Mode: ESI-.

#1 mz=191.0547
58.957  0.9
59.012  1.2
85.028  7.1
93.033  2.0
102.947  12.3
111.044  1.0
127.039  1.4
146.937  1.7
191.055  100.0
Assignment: Composition C7H11O6-; not identified further. Observed at 434 s. Energy setting: 30.

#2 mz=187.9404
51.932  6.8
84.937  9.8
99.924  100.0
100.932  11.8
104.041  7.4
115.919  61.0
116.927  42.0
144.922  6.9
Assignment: Reads as inorganic or metal-containing ion. Estimated probability 0.80. Observed at 434 s. Energy setting: 30.

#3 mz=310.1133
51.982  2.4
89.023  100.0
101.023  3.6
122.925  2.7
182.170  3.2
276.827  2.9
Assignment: Fragments with one fitting formula: 89.023 C3H5O3-. Possible markers: 89.023 (lactate). Candidate ion formulas, none certain: C11H20NO9-, score 0.71. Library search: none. Observed at 435 s. Energy setting: 30.

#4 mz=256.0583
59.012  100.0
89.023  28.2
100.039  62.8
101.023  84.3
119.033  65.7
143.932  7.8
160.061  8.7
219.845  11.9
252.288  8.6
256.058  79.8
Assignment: [M+Cl]- of C8H15NO6; a weak lead is N-acetylglucosamine, CC(=O)NC1C(O)OC(CO)C(O)C1O or something close to it. Likely class: Organooxygen compounds. Estimated probability 0.62. Observed at 436 s. Energy setting: 30.
Peaks: 59.012 C2H3O2-; 89.023 C3H5O3-; 100.039 C4H6NO2-; 101.023 C4H5O3-; 119.033 C4H7O4-; 160.061 C6H10NO4-; 256.058 C8H15ClNO6- (precursor)
Chance of each structure for C8H15NO6 [M+Cl]-: N-acetylglucosamine, CC(=O)NC1C(O)OC(CO)C(O)C1O (18%); N-Acetyl-D-Mannosamine, CC(=O)NC(C=O)C(O)C(O)C(O)CO (18%); none of these (64%)

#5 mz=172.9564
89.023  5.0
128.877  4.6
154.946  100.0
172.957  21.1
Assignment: Reads as inorganic or metal-containing ion. This scan alone may not settle the call. Estimated probability 0.78. Observed at 436 s. Energy setting: 30.

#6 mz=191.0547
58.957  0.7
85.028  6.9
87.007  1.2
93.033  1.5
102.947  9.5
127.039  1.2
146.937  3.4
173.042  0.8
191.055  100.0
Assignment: Composition C7H11O6-; not identified further. Observed at 437 s. Energy setting: 30.

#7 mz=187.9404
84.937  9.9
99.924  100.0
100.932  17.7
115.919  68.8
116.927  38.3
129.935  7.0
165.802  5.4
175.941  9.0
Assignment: Reads as inorganic or metal-containing ion. Estimated probability 0.80. Observed at 437 s. Energy setting: 30.

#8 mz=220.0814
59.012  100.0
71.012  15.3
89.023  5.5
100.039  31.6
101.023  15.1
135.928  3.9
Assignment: [M-H]- of C8H15NO6; probably N-acetylglucosamine, CC(=O)NC1C(O)OC(CO)C(O)C1O or a near isomer. Likely class: Organooxygen compounds. Estimated probability 0.74. Observed at 437 s. Energy setting: 30.
Peaks: 59.012 C2H3O2-; 71.012 C3H3O2-; 89.023 C3H5O3-; 100.039 C4H6NO2-; 101.023 C4H5O3-
Chance of each structure for C8H15NO6 [M-H]-: N-Acetyl-D-Mannosamine, CC(=O)NC(C=O)C(O)C(O)C(O)CO (30%); N-acetylglucosamine, CC(=O)NC1C(O)OC(CO)C(O)C1O (12%); none of these (58%)

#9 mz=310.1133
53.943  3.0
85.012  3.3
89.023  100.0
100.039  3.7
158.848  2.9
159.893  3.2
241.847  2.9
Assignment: Best ion formula, uncertain: C11H20NO9-. Estimated probability 0.66. Observed at 439 s. Energy setting: 30.
Peaks: 89.023 C3H5O3-
Chance of each structure for C9H17NO7 [M+CH3COO]-: CC(OC(C(N)C=O)C(O)C(O)CO)C(=O)O (16%); Muramic acid, CC(OC1C(N)C(O)OC(CO)C1O)C(=O)O (3%); none of these (81%)

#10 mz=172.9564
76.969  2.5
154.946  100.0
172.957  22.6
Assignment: Reads as inorganic or metal-containing ion. This scan alone may not settle the call. Estimated probability 0.78. Observed at 440 s. Energy setting: 30.

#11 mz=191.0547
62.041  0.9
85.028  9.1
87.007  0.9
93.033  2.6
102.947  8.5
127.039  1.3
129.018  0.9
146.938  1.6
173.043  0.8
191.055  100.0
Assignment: Likely Quinic acid, O=C(O)C1(O)CC(O)C(O)C(O)C1 (C7H12O6, [M-H]-). Estimated probability 0.88. Observed at 440 s. Energy setting: 30.
Peaks: 85.028 C4H5O2-; 87.007 C3H3O3-; 93.033 C6H5O-; 127.039 C6H7O3-; 129.018 C5H5O4-; 173.043 C7H9O5-; 191.055 C7H11O6- (precursor)
Chance of each structure for C7H12O6 [M-H]-: Quinic acid, O=C(O)C1(O)CC(O)C(O)C(O)C1 (88%); none of these (12%)

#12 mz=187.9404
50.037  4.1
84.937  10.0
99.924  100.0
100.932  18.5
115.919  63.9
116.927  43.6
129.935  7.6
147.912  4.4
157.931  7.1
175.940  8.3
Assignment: Reads as inorganic or metal-containing ion. Estimated probability 0.80. Observed at 440 s. Energy setting: 30.

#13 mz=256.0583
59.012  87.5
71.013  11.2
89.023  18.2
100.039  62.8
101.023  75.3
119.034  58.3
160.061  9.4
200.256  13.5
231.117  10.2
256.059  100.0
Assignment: [M+Cl]- of C8H15NO6; a weak lead is N-acetylglucosamine, CC(=O)NC1C(O)OC(CO)C(O)C1O or something close to it. Estimated probability 0.63. Observed at 442 s. Energy setting: 30.
Peaks: 59.012 C2H3O2-; 71.013 C3H3O2-; 89.023 C3H5O3-; 100.039 C4H6NO2-; 101.023 C4H5O3-; 119.034 C4H7O4-; 160.061 C6H10NO4-; 256.059 C8H15ClNO6- (precursor)
Chance of each structure for C8H15NO6 [M+Cl]-: N-acetylglucosamine, CC(=O)NC1C(O)OC(CO)C(O)C1O (19%); N-Acetyl-D-Mannosamine, CC(=O)NC(C=O)C(O)C(O)C(O)CO (18%); none of these (63%)

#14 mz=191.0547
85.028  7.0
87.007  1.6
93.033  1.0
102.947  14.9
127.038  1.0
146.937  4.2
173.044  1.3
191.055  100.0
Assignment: Composition C7H11O6-; not identified further. Observed at 443 s. Energy setting: 30.

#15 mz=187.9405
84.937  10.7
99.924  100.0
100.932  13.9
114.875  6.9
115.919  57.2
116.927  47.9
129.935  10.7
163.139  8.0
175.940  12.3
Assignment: Reads as inorganic or metal-containing ion. Estimated probability 0.80. Observed at 444 s. Energy setting: 30.

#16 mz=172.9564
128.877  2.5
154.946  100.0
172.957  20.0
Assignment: Reads as inorganic or metal-containing ion. This scan alone may not settle the call. Estimated probability 0.78. Observed at 445 s. Energy setting: 30.

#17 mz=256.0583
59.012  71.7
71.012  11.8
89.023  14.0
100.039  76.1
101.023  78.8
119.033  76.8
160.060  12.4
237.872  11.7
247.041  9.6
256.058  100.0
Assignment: [M+Cl]- of C8H15NO6; a weak lead is N-acetylglucosamine, CC(=O)NC1C(O)OC(CO)C(O)C1O or something close to it. Estimated probability 0.63. Observed at 446 s. Energy setting: 30.
Peaks: 59.012 C2H3O2-; 71.012 C3H3O2-; 89.023 C3H5O3-; 100.039 C4H6NO2-; 101.023 C4H5O3-; 119.033 C4H7O4-; 160.060 C6H10NO4-; 256.058 C8H15ClNO6- (precursor)
Chance of each structure for C8H15NO6 [M+Cl]-: N-acetylglucosamine, CC(=O)NC1C(O)OC(CO)C(O)C1O (19%); N-Acetyl-D-Mannosamine, CC(=O)NC(C=O)C(O)C(O)C(O)CO (18%); none of these (63%)

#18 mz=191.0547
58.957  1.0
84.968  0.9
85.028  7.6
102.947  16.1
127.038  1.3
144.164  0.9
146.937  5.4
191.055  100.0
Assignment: Composition C7H11O6-; not identified further. Observed at 446 s. Energy setting: 30.

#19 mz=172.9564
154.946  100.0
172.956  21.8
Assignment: Reads as inorganic or metal-containing ion. This scan alone may not settle the call. Estimated probability 0.78. Observed at 449 s. Energy setting: 30.

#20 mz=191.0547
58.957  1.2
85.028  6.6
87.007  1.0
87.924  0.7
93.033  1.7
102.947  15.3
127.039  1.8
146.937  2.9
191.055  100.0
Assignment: Composition C7H11O6-; not identified further. Observed at 449 s. Energy setting: 30.

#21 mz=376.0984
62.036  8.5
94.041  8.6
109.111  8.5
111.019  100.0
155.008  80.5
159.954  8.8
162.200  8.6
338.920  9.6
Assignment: Candidate ion formulas, none certain: C13H18N3O10-, score 0.61. Top candidate: [M-H]- of C13H19N3O10. If C13H18N3O10-: fragments: 155.008 C5H3N2O4-, 111.019 C4H3N2O2-, 94.041 C4H4N3-. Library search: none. Observed at 455 s. Energy setting: 30.

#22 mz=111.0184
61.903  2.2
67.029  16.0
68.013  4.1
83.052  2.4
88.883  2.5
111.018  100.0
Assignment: Neutral losses: HNCO to 68.013, CO2 to 67.029. Fragments with one fitting formula: 68.013 C3H2NO-, 67.029 C3H3N2-. No confident formula. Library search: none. Observed at 457 s. Energy setting: 30.

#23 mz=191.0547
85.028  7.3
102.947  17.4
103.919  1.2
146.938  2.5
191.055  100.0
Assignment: Best ion formula, uncertain: C7H11O6-. Observed at 457 s. Energy setting: 30.

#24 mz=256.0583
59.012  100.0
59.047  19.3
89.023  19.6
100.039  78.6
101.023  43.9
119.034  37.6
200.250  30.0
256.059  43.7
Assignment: [M+Cl]- of C8H15NO6; a weak lead is N-acetylglucosamine, CC(=O)NC1C(O)OC(CO)C(O)C1O or something close to it. Likely class: Organooxygen compounds. Estimated probability 0.62. Observed at 457 s. Energy setting: 30.
Peaks: 59.012 C2H3O2-; 89.023 C3H5O3-; 100.039 C4H6NO2-; 101.023 C4H5O3-; 119.034 C4H7O4-; 256.059 C8H15ClNO6- (precursor)
Chance of each structure for C8H15NO6 [M+Cl]-: N-acetylglucosamine, CC(=O)NC1C(O)OC(CO)C(O)C1O (18%); N-Acetyl-D-Mannosamine, CC(=O)NC(C=O)C(O)C(O)C(O)CO (18%); none of these (64%)

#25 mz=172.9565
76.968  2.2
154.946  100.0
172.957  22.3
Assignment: Reads as inorganic or metal-containing ion. This scan alone may not settle the call. Estimated probability 0.78. Observed at 458 s. Energy setting: 30.

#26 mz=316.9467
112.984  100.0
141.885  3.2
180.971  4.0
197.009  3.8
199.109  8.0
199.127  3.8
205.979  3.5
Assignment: Reads as salt cluster ion (C5H5O10Na4-). Estimated probability 0.89. Observed at 459 s. Energy setting: 30.

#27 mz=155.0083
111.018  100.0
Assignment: C5H3N2O4-; most likely C5H4N2O4 as [M-H]-. No structure assigned. This scan alone may not settle the call. Estimated probability 0.86. Observed at 459 s. Energy setting: 30.
Peaks: 111.018 C4H3N2O2-
Chance of each structure for C5H4N2O4 [M-H]-: Orotic acid, O=C(O)c1cc(O)nc(O)n1 (26%); 1H-pyrazole-3,5-dicarboxylic acid, O=C(O)c1cc(C(=O)O)[nH]n1 (3%); none of these (71%)

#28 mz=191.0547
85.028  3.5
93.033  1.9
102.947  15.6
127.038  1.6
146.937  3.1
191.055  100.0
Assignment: Composition C7H11O6-; not identified further. Observed at 460 s. Energy setting: 30.

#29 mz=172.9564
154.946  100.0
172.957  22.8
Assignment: Reads as inorganic or metal-containing ion. This scan alone may not settle the call. Estimated probability 0.78. Observed at 461 s. Energy setting: 30.

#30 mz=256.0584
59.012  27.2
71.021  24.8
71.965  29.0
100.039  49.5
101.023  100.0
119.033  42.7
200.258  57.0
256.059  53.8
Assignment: [M+Cl]- of C8H15NO6; a weak lead is N-acetylglucosamine, CC(=O)NC1C(O)OC(CO)C(O)C1O or something close to it. Estimated probability 0.58. Observed at 463 s. Energy setting: 30.
Peaks: 59.012 C2H3O2-; 100.039 C4H6NO2-; 101.023 C4H5O3-; 119.033 C4H7O4-; 256.059 C8H15ClNO6- (precursor)
Chance of each structure for C8H15NO6 [M+Cl]-: N-acetylglucosamine, CC(=O)NC1C(O)OC(CO)C(O)C1O (17%); N-Acetyl-D-Mannosamine, CC(=O)NC(C=O)C(O)C(O)C(O)CO (17%); none of these (66%)

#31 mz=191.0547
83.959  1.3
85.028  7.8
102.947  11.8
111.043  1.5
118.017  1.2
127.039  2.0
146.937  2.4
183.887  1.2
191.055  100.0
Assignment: Composition C7H11O6-; not identified further. Observed at 464 s. Energy setting: 30.

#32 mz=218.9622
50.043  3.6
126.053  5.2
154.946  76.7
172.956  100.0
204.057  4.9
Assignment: Neutral losses: CH2O2 to 172.956, CH2O2 + H2O to 154.946. No confident formula. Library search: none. Observed at 464 s. Energy setting: 30.

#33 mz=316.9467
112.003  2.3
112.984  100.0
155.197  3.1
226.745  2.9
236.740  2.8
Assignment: Reads as salt cluster ion (C5H5O10Na4-). This scan alone may not settle the call. Estimated probability 0.88. Observed at 466 s. Energy setting: 30.

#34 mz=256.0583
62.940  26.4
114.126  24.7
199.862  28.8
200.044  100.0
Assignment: Best ion formula, uncertain: C10H6N7O2-. Observed at 467 s. Energy setting: 30.

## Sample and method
Organism or sample type: Homo sapiens
Acquired on: Thermo Q Exactive Plus Orbitrap
Study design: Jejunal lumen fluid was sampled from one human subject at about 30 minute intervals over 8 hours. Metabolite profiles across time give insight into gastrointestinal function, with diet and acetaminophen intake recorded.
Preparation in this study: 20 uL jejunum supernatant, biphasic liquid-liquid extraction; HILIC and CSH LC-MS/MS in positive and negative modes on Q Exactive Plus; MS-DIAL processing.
Sample: method: HILIC, negative mode; time: time point 17; material: jejunum lumen supernatant; factor: Time point 17
Study: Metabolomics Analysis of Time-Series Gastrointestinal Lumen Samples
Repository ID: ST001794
